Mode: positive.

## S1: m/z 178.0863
{55.935, 208}|{58.065, 171} C3H8N+ loss of C7H4O2|{69.950, 52}|{71.929, 68}|{72.937, 127}|{73.945, 122}|{87.961, 121}|{88.021, 128}|{89.940, 125}|{90.948, 203}|{91.955, 78}|{105.070, 130} C8H9+ loss of C2H3NO2|{105.935, 87}|{105.971, 138}|{107.950, 84}|{108.958, 110}|{118.968, 41}|{119.049, 419} C8H7O+ loss of C2H5NO|{120.080, 99} C8H10N+ loss of C2H2O2|{123.946, 55}|{125.961, 103}|{130.065, 143} C9H8N+ loss of CH4O2|{132.081, 1000} C9H10N+ loss of CH2O2|{133.966, 167}|{150.969, 90}|{163.977, 91}|{165.956, 39}|{178.086, 91} C10H12NO2+ (precursor)
Assignment: Likely formula C10H11NO2 ([M+H]+, ion C10H12NO2+). (p = 0.87). RT 230 s.
Structure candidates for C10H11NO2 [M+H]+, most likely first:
  1,2,3,4-Tetrahydroisoquinoline-3-carboxylic acid, O=C(O)C1Cc2ccccc2CN1 0.20
  other 0.80

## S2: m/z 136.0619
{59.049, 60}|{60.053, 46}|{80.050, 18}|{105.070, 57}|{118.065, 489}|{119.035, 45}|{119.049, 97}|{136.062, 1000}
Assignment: Ion formula probably C5H6N5+. RT 230 s.

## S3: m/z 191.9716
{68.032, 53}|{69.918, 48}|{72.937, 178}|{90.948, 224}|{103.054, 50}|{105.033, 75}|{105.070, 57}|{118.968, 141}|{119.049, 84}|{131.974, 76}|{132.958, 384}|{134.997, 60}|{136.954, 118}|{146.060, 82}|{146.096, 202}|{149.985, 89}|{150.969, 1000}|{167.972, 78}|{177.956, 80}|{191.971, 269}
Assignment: Reads as inorganic or metal-containing ion. (p = 0.80). RT 230 s.

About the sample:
Acquired on: Q Exactive
Study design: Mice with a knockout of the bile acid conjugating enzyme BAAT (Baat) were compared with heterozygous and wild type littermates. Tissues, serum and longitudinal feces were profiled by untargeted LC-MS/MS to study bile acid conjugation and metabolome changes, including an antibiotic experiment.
Run type: blank
Study: BAAT knockout mouse metabolome
